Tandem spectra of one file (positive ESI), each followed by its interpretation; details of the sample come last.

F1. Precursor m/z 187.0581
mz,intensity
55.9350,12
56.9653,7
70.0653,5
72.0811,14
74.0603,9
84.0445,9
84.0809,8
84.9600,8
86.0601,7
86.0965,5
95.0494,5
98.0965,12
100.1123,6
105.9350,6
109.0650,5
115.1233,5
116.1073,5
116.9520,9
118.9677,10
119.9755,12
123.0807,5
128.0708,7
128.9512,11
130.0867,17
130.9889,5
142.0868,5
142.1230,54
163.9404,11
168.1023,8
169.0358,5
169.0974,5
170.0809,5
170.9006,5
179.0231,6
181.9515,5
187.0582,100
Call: Small ions: 84.0445 C4H6NO+. Observed at 0.4 min.

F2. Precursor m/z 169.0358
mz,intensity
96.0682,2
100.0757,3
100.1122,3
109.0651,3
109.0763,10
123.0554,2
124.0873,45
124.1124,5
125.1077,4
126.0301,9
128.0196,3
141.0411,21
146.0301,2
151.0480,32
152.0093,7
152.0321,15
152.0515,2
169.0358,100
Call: Composition C5H5N4O3+; not identified further. Observed at 0.3 min.

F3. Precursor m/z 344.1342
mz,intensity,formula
59.0371,6,
69.0339,8,C4H5O+
72.0463,6,
80.9481,40,
82.9451,16,
90.9768,9,
91.8920,7,
97.0286,15,C5H5O2+
107.0496,8,C7H7O+
119.0495,9,C8H7O+
123.0444,12,C7H7O2+
126.1504,6,
127.0391,11,C6H7O3+
135.0031,19,
136.0762,29,C8H10NO+
143.0583,10,
144.0659,7,C6H10NO3+
147.0445,8,C9H7O2+
148.0762,30,C9H10NO+
149.0189,10,
164.0293,7,
164.9209,66,
165.0548,34,C9H9O3+
176.0661,96,
182.0816,33,C9H12NO3+
191.0406,15,
194.0817,14,C10H12NO3+
226.0450,29,
260.0925,7,C14H14NO4+
280.1183,55,C14H18NO5+
281.1212,12,
292.2122,6,
298.1278,7,
308.1132,51,C15H18NO6+
326.1238,100,C15H20NO7+
327.1272,18,
Call: [M+H]+ of C15H21NO8; probably N-Fructosyl tyrosine, O=C(O)C(Cc1ccc(O)cc1)NCC1(O)OC(CO)C(O)C1O or a near isomer. Confidence 0.85. Observed at 0.4 min.
Possible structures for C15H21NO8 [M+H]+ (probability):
N-Fructosyl tyrosine, O=C(O)C(Cc1ccc(O)cc1)NCC1(O)OC(CO)C(O)C1O 0.25
N-(1-deoxy-fructopyranos-1-yl)-tyrosine betaine, O=C(O)C(Cc1ccc(O)cc1)NCC1(O)OCC(O)C(O)C1O 0.17
O=C(O)C(Cc1ccc(O)cc1)NCC(=O)C(O)C(O)C(O)CO 0.03
something else 0.55

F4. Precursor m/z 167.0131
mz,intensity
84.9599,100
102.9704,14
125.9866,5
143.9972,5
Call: Likely inorganic or metal-containing ion. Confidence 0.80. Observed at 0.5 min.

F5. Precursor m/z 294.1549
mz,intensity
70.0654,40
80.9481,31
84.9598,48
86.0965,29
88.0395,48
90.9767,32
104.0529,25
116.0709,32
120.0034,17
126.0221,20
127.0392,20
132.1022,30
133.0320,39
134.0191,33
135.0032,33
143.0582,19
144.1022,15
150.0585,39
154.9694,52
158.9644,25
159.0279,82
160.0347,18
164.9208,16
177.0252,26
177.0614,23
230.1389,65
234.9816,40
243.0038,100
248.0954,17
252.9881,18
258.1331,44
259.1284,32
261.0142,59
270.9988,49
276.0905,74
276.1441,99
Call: Ion C12H24NO7+, likely [M+H]+ of C12H23NO7; structure open. Some main peaks are unassigned, so the spectrum may be mixed. Observed at 0.3 min.

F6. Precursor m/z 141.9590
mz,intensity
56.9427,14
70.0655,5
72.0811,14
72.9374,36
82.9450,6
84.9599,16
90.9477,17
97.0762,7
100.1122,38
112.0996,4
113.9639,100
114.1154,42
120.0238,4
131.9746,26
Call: Likely inorganic or metal-containing ion. Confidence 0.80. Observed at 0.4 min.

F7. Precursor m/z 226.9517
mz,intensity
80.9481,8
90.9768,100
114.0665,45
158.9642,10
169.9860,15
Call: Likely inorganic or metal-containing ion. Confidence 0.80. Observed at 0.3 min.

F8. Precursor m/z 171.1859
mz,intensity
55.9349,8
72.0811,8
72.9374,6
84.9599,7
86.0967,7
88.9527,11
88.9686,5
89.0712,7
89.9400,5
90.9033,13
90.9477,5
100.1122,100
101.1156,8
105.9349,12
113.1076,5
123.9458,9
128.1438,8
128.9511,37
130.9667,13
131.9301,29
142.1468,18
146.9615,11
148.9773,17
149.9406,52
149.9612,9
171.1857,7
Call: Ion C10H23N2+, likely [M+H]+ of C10H22N2; structure open. Some main peaks are unassigned, so the spectrum may be mixed. Observed at 0.5 min.

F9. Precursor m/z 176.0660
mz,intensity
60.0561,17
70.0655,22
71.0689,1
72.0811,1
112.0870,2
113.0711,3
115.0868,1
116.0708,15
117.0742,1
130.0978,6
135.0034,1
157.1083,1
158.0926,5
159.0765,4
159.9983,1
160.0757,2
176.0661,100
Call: Small ions: 113.0711 C5H9N2O+. Observed at 0.4 min.

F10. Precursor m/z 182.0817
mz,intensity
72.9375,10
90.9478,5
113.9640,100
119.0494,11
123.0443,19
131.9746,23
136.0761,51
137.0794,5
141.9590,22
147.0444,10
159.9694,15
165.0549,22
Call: Composition C9H12NO3+; not identified further. Some main peaks are unassigned, so the spectrum may be mixed. Observed at 0.5 min.

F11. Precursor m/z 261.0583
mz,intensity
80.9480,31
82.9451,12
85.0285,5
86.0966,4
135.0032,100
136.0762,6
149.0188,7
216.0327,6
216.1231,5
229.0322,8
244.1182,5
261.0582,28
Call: Tentative composition C8H14NaO8+. Some main peaks are unassigned, so the spectrum may be mixed. Observed at 0.4 min.

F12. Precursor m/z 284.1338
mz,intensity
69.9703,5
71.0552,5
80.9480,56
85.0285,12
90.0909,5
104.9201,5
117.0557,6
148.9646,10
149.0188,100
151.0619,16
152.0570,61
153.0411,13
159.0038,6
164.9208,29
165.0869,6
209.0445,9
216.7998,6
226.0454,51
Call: Small ions: 151.0619 C6H7N4O+. Observed at 0.4 min.

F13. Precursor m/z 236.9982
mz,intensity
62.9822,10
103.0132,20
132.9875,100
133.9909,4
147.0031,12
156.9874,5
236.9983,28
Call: Candidate ion formulas, none certain: C7H10O5PS+ (score 0.11, explains 54%). Observed at 0.3 min.

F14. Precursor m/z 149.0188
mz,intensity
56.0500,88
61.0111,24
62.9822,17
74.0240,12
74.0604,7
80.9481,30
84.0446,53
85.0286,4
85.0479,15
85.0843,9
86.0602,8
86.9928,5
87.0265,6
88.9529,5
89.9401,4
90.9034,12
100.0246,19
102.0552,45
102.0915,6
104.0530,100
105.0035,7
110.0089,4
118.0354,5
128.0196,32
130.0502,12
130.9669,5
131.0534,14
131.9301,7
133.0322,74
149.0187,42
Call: Small ions: 74.0240 C2H4NO2+. Observed at 0.4 min.

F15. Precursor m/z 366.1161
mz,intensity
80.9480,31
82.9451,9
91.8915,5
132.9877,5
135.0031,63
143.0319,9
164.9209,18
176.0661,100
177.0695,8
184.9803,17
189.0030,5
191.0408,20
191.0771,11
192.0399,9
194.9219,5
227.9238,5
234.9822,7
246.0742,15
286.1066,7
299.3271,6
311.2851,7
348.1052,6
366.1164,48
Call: Ion C15H21NNaO8+, likely [M+Na]+ of C15H21NO8; structure open. Observed at 0.4 min.

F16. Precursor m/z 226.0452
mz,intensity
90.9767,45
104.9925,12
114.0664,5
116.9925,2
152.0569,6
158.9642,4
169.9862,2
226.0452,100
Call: Likely inorganic or metal-containing ion. Confidence 0.80. Observed at 0.4 min.

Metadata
Source: Homo sapiens
Acquired on: Q Exactive
Sample metadata: material: serum
Dataset: U19 T1000 Serum Untargeted Metabolomics
Keywords: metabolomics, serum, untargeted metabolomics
